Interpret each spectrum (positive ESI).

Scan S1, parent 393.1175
58.0322:3 69.9240:4 75.8934:3 80.0088:4 107.0489:6[C7H7O+] 123.0441:7[C7H7O2+] 137.0595:21[C8H9O2+] 147.0441:7[C9H7O2+] 149.0232:28[C8H5O3+] 149.0588:5[C9H9O2+] 150.0267:8 151.0388:100[C8H7O3+] 153.0545:10[C8H9O3+] 165.0539:6[C9H9O3+] 167.0700:8[C9H11O3+] 177.0562:5 178.0622:67[C10H10O3+•] 181.0492:10[C9H9O4+] 191.1507:4 197.0442:44[C9H9O5+] 219.1024:5[C13H15O3+] 263.0016:4
-> Likely formula C19H20O9 ([M+H]+, ion C19H21O9+). Retention time: 569 s.

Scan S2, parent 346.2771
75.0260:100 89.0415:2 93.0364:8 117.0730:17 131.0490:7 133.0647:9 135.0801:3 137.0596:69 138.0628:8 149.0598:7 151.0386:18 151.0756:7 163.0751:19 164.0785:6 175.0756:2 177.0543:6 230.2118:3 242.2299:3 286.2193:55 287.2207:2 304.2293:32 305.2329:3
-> Mass differences fit C3H6 to 304.2293. Tentative formulas, best first: C19H40NO2S+ 0.15. Retention time: 564 s.

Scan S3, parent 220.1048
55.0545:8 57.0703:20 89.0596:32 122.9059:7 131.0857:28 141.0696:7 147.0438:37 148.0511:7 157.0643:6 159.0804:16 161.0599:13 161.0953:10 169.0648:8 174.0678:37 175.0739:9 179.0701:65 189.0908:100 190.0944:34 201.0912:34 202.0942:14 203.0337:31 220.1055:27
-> Likely formula C13H16O4 ([M+H-H2O]+, ion C13H15O3+). The selected precursor is its M+1 isotope peak. Retention time: 569 s.

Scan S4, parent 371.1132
73.0466:35 83.0489:12[C5H7O+] 101.0596:30[C5H9O2+] 107.0489:8[C7H7O+] 111.0439:34[C6H7O2+] 129.0541:9[C6H9O3+] 161.0597:9[C10H9O2+] 164.0463:10[C9H8O3+•] 167.0699:100[C9H11O3+] 175.0393:42[C10H7O3+] 175.0756:25[C11H11O2+] 179.0708:44[C10H11O3+] 180.0779:29[C10H12O3+•] 187.0390:11[C11H7O3+] 187.0751:30[C12H11O2+] 191.0709:11[C11H11O3+] 192.0774:53[C11H12O3+•] 207.0657:23[C11H11O4+] 278.0919:7 281.1178:23[C18H17O3+ (C2H2O4 lost)] 285.0092:9 309.1118:8[C19H17O4+ (CH2O3 lost)]
-> Best ion formula, uncertain: C20H19O7+. Retention time: 571 s.

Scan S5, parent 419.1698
123.0439:14[C7H7O2+] 137.0597:9[C8H9O2+] 149.0234:12[C8H5O3+] 151.0387:11[C8H7O3+] 159.0802:13[C11H11O+] 167.0700:28[C9H11O3+] 181.0497:13[C9H9O4+] 183.0651:52[C9H11O4+] 187.0754:30[C12H11O2+] 191.0705:11[C11H11O3+] 193.0864:6[C11H13O3+] 199.0756:10[C13H11O2+] 203.0687:13 216.0778:10 217.0858:87[C13H13O3+] 218.0908:100 219.1017:99[C13H15O3+] 231.1012:79[C14H15O3+] 249.1123:24[C14H17O4+] 277.0853:11 307.0956:8[C19H15O4+] 337.1067:11[C20H17O5+ (C2H10O3 lost)]
-> Likely formula C22H26O8 ([M+H]+, ion C22H27O8+). Retention time: 571 s.
Possible structures for C22H26O8 [M+H]+ (probability): syringaresinol, COc1cc(C2OCC3C(c4cc(OC)c(O)c(OC)c4)OCC23)cc(OC)c1O, p=0.30 | COc1cc2c(c(OC)c1O)C1c3c(cc(OC)c(O)c3OC)OCC(C2)C1CO, p=0.08 | COc1cc2c(c(OC)c1O)OCC1Cc3cc(OC)c(O)c(OC)c3C2C1CO, p=0.04 | none of these, p=0.58

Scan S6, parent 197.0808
67.0541:7[C5H7+] 72.9368:16 73.0281:14[C3H5O2+] 79.0540:5[C6H7+] 81.0696:15[C6H9+] 95.0852:16[C7H11+] 109.0646:34[C7H9O+ (C3H4O3 lost)] 109.1009:6[C8H13+ (C2O4 lost)] 113.9401:5 113.9636:100 115.9641:27 119.0490:5[C8H7O+ (C2H6O3 lost)] 125.0597:23[C7H9O2+ (C3H4O2 lost)] 137.0596:68[C8H9O2+ (C2H4O2 lost)] 140.0467:16[C7H8O3+•] 151.0388:58[C8H7O3+ (C2H6O lost)] 155.0701:23[C8H11O3+ (C2H2O lost)] 157.0832:20 161.1324:12 165.0543:12[C9H9O3+ (CH4O lost)] 179.0697:53[C10H11O3+ (H2O lost)] 197.0806:37[C10H13O4+ precursor]
-> The ion is C10H13O4+. Possibly formed in the source. Retention time: 565 s.

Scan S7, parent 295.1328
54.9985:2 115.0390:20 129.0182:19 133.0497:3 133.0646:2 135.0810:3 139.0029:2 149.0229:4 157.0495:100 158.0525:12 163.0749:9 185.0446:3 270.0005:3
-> The ion is C19H19O3+. This scan alone may not settle the call. Much of the strong signal is not assigned to this ion. Retention time: 566 s.

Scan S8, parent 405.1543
81.0333:6[C5H5O+] 107.0491:10[C7H7O+] 133.0652:8[C9H9O+] 137.0596:50[C8H9O2+] 147.0443:22[C9H7O2+] 151.0387:45[C8H7O3+] 153.0542:7[C8H9O3+] 157.0652:7[C11H9O+] 161.0599:21[C10H9O2+] 167.0701:81[C9H11O3+] 175.0759:9[C11H11O2+] 177.0916:6[C11H13O2+] 179.0699:51[C10H11O3+] 181.0493:100[C9H9O4+] 187.0751:10[C12H11O2+] 189.0913:17[C12H13O2+] 191.0708:24[C11H11O3+] 203.0702:45[C12H11O3+] 205.0864:8[C12H13O3+] 208.0723:6 221.0805:7[C12H13O4+] 233.0804:34[C13H13O4+]
-> Likely formula C21H24O8 ([M+H]+, ion C21H25O8+). Retention time: 568 s.
Possible structures for C21H24O8 [M+H]+ (probability): COc1cc(C=CCO)ccc1OC(CO)C(=O)c1cc(OC)c(O)c(OC)c1 (in silico), p=0.10 | Nitidanin, COc1cc(C2Oc3cc(C=CCO)cc(OC)c3OC2CO)cc(OC)c1O, p=0.07 | COc1cc(O)cc(C2OCC3(O)C(c4cc(OC)c(O)c(OC)c4)OCC23)c1, p=0.05 | none of these, p=0.78

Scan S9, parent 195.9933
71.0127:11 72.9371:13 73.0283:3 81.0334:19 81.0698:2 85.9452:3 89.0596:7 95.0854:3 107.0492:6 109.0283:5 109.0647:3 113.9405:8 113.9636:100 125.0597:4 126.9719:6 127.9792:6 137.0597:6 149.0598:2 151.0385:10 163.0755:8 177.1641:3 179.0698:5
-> Tentative formulas, best first: C6H8Cl2NO2+ 0.10. Retention time: 569 s.

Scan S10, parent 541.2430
123.0440:2 131.0497:2 137.0597:27[C8H9O2+] 151.0753:6[C9H11O2+] 153.0548:1 159.0807:2 161.0601:2 163.0755:6[C10H11O2+] 167.0705:4[C9H11O3+] 175.0753:5[C11H11O2+] 179.0705:2 189.0909:19[C12H13O2+] 191.1072:1 201.0917:3 219.1014:100[C13H15O3+] 220.1052:4 248.1821:1 285.1140:2 293.1181:2 387.6672:1 506.5889:1 537.7993:1
-> Best ion formula, uncertain: C30H37O9+. Retention time: 567 s.

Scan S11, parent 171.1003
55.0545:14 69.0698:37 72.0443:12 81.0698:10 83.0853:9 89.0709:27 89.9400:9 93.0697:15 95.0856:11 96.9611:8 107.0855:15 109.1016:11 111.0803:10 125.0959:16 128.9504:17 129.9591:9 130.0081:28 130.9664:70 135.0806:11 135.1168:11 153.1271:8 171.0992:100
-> Mass differences fit CH2O2 to 125.0959, C2H4O2 to 111.0803. By mass alone: 109.1016 C8H13+, 107.0855 C8H11+, 95.0856 C7H11+, 93.0697 C7H9+, 83.0853 C6H11+, 81.0698 C6H9+, 69.0698 C5H9+, 55.0545 C4H7+. Retention time: 567 s.

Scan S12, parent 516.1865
123.0439:37[C7H7O2+] 135.0439:37[C8H7O2+] 139.0388:88[C7H7O3+] 159.0439:12[C10H7O2+] 161.0596:43[C10H9O2+] 163.0387:66[C9H7O3+] 167.0701:49[C9H11O3+] 175.0388:14[C10H7O3+] 177.0545:36[C10H9O3+] 179.0701:12[C10H11O3+] 180.0776:12[C10H12O3+•] 182.0938:11[C10H14O3+•] 191.0701:50[C11H11O3+] 192.0778:100[C11H12O3+•] 193.0853:27[C11H13O3+] 209.0802:11[C11H13O4+] 210.0884:13[C11H14O4+•] 215.0703:11[C13H11O3+] 225.0545:14[C14H9O3+] 243.0651:23[C14H11O4+] 269.0807:15[C16H13O4+] 297.0752:29[C17H13O5+]
-> Best ion formula, uncertain: C26H30NO10+. This scan alone may not settle the call. Retention time: 569 s.

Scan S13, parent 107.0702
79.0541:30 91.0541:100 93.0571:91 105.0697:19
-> The ion is C4H11O3+. This scan alone may not settle the call. Much of the strong signal is not assigned to this ion. Retention time: 566 s.

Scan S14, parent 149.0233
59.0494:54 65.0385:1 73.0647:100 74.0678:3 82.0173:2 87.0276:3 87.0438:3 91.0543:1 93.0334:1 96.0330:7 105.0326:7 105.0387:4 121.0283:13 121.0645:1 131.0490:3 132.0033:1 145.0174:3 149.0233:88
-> Best ion formula, uncertain: C8H5O3+. Possibly formed in the source. Much of the strong signal is not assigned to this ion. Retention time: 564 s.

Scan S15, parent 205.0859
59.0494:24[C3H7O+] 73.0647:71[C4H9O+] 84.9596:100 91.0539:11[C7H7+] 95.0853:3 101.0593:12[C5H9O2+] 119.0493:22[C8H7O+ (C4H6O2 lost)] 121.0643:3 125.9862:31 136.0517:13[C8H8O2+•] 146.0357:4 147.0437:19[C9H7O2+ (C3H6O lost)] 148.0520:4 149.0595:3 151.0752:39[C9H11O2+ (C3H2O lost)] 161.0592:3 163.0384:3 163.0737:4 164.0466:12[C9H8O3+•] 174.0301:3 179.0698:42[C10H11O3+ (C2H2 lost)] 192.0414:14
-> Best ion formula, uncertain: C12H13O3+. Retention time: 573 s.

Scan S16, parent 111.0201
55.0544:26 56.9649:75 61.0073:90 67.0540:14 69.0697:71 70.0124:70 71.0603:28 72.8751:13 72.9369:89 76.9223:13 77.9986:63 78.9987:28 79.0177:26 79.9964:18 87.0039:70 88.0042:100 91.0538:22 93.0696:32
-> Not annotated. Retention time: 570 s.

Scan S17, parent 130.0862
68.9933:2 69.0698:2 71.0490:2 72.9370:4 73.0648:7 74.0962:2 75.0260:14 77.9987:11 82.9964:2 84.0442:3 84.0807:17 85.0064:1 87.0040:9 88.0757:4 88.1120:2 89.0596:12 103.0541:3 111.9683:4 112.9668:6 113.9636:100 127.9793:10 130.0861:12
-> Likely formula C6H11NO2 ([M+H]+, ion C6H12NO2+). Much of the strong signal is not assigned to this ion. Retention time: 568 s.

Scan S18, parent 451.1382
123.0439:36[C7H7O2+] 131.0490:27[C9H7O+] 135.0437:31[C8H7O2+] 137.0596:71[C8H9O2+] 147.0441:24[C9H7O2+] 149.0600:28[C9H9O2+] 150.0674:20[C9H10O2+•] 161.0596:34[C10H9O2+] 162.0674:90[C10H10O2+•] 163.0388:100[C9H7O3+] 167.0701:50[C9H11O3+] 177.0545:33[C10H9O3+] 181.0495:14[C9H9O4+] 181.0860:14[C10H13O3+] 191.0694:29[C11H11O3+] 207.0652:22[C11H11O4+] 209.0800:37[C11H13O4+] 267.0651:22[C16H11O4+] 269.0808:17[C16H13O4+] 279.0655:14[C17H11O4+] 297.0766:16[C17H13O5+] 311.0932:16
-> Best ion formula, uncertain: C25H23O8+. Retention time: 572 s.
Possible structures for C25H22O8 [M+H]+ (probability): COc1cc(C2Oc3cc(C=CC(=O)c4ccc(O)cc4O)ccc3OC2CO)ccc1O, p=0.16 | COc1cc(C2Oc3cc(C=CC(=O)c4c(O)cccc4O)ccc3OC2CO)ccc1O, p=0.10 | COc1cc(C2Oc3cc(C4CC(=O)c5ccc(O)cc5O4)ccc3OC2CO)ccc1O, p=0.10 | COc1cc(C2Oc3cc(C4CC(=O)c5cc(O)ccc5O4)ccc3OC2CO)ccc1O, p=0.07 | COc1cc(C2Oc3cc(C4CC(=O)c5c(O)cccc5O4)ccc3OC2CO)ccc1O, p=0.07 | none of these, p=0.50

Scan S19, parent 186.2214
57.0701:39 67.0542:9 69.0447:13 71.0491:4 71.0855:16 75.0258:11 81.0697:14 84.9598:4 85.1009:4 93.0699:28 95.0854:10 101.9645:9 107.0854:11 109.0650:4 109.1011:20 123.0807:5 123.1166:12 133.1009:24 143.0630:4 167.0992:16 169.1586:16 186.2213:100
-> The ion is C12H28N+. Retention time: 566 s.

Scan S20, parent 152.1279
59.0493:3 65.0387:2 73.0648:100[C4H9O+ (C2H9NO2 lost)] 74.0681:4 78.9989:2 88.0042:3 89.0596:60[C4H9O2+ (C2H9NO lost)] 90.0631:2 93.0336:2 93.0700:3 107.0855:3 111.0441:2 111.9685:2 115.9640:5 117.0909:19[C6H13O2+ (H2O + NH3 lost)] 117.9595:2 118.0944:2 123.0444:2 125.0597:4 133.1019:1 135.1014:39[C6H15O3+ (NH3 lost)] 136.1052:3
-> Tentatively 2-(2-Ethoxyethoxy)ethanol, CCOCCOCCO (C6H14O3, [M+NH4]+). Retention time: 565 s.
Possible structures for C6H14O3 [M+NH4]+ (probability): 2-(2-Ethoxyethoxy)ethanol, CCOCCOCCO, p=0.53 | none of these, p=0.47

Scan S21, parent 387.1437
119.0492:9[C8H7O+] 137.0597:56[C8H9O2+] 145.0645:7[C10H9O+] 147.0443:16[C9H7O2+] 151.0394:8[C8H7O3+] 151.0756:9[C9H11O2+] 162.0674:7 167.0702:23[C9H11O3+] 173.0593:9[C11H9O2+] 179.0704:19[C10H11O3+] 181.0497:9[C9H9O4+] 187.0760:22[C12H11O2+] 203.0713:6[C12H11O3+] 207.0658:23[C11H11O4+] 235.0759:6[C16H11O2+] 263.0703:8 267.1017:28[C17H15O3+] 295.0956:100[C18H15O4+ (C3H8O3 lost)] 296.1003:6 297.1123:6[C18H17O4+ (C3H6O3 lost)] 327.1216:54[C19H19O5+ (C2H4O2 lost)] 339.1227:10[C20H19O5+ (CH4O2 lost)]
-> Best ion formula, uncertain: C21H23O7+. Retention time: 574 s.

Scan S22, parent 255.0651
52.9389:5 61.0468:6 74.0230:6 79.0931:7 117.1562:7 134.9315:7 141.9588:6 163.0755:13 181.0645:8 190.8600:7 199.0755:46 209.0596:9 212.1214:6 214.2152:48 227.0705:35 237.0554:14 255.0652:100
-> The ion is C15H11O4+. Retention time: 567 s.

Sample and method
Organisms in the study include: Aspergillaceae sp., Meruliaceae sp.
MS platform: Q Exactive Plus
Preparation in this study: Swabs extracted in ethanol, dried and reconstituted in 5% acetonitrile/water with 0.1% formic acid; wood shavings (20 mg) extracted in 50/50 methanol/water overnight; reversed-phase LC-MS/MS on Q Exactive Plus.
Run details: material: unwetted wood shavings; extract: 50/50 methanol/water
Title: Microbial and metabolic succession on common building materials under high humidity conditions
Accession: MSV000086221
